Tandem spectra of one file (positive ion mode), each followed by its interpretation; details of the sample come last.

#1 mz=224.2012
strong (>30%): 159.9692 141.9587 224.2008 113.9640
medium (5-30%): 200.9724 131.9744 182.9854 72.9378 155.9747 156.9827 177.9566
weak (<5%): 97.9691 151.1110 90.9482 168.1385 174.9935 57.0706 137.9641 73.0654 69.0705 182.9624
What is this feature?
Likely inorganic or metal-containing ion. (p = 0.80). Eluted at 14.6 min.

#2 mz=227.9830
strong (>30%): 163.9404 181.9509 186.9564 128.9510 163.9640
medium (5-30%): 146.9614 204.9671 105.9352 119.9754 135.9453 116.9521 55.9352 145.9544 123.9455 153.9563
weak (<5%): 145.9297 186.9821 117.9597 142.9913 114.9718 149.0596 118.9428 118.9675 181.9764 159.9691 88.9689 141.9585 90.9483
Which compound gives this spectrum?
Likely inorganic or metal-containing ion. (p = 0.80). Eluted at 14.6 min.

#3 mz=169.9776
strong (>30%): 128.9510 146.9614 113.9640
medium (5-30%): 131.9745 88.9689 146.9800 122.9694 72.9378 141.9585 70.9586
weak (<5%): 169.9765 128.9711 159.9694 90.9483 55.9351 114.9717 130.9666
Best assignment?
Likely inorganic or metal-containing ion. (p = 0.80). Eluted at 14.7 min.

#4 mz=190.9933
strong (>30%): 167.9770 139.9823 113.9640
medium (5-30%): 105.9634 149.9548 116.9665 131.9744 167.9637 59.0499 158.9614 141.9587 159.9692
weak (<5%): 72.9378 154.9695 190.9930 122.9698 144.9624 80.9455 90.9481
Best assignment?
Likely inorganic or metal-containing ion. (p = 0.80). Eluted at 14.7 min.

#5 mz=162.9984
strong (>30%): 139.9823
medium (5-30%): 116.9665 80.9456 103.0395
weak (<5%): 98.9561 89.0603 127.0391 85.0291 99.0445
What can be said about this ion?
Likely inorganic or metal-containing ion. (p = 0.80). Eluted at 14.7 min.

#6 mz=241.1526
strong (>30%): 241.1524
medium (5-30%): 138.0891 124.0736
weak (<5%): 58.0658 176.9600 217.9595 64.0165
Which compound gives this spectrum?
Likely formula C10H22N2O3 ([M+Na]+, ion C10H22N2NaO3+). Another ion of the same compound would help confirm this. (p = 0.80). Eluted at 14.7 min.
Annotated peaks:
m/z 58.0658 C3H8N+
m/z 124.0736 C5H11NNaO+
m/z 138.0891 C6H13NNaO+
m/z 241.1524 C10H22N2NaO3+ (precursor)

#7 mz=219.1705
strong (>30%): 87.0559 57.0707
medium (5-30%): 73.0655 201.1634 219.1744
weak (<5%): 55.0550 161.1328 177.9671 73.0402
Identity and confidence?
Likely formula C10H22N2O3 ([M+H]+, ion C10H23N2O3+). (p = 0.86). Eluted at 14.8 min.
Annotated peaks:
m/z 57.0707 C4H9+
m/z 73.0655 C4H9O+
m/z 87.0559 C3H7N2O+

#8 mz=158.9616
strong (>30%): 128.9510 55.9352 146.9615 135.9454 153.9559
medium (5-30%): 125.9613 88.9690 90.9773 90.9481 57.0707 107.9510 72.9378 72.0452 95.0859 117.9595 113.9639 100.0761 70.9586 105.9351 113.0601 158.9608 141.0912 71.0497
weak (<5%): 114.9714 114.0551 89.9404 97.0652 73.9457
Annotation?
Likely inorganic or metal-containing ion. (p = 0.80). Eluted at 14.8 min.

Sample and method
Organism: Piper nigrum
Instrument: Q Exactive
Material: leaf
Title: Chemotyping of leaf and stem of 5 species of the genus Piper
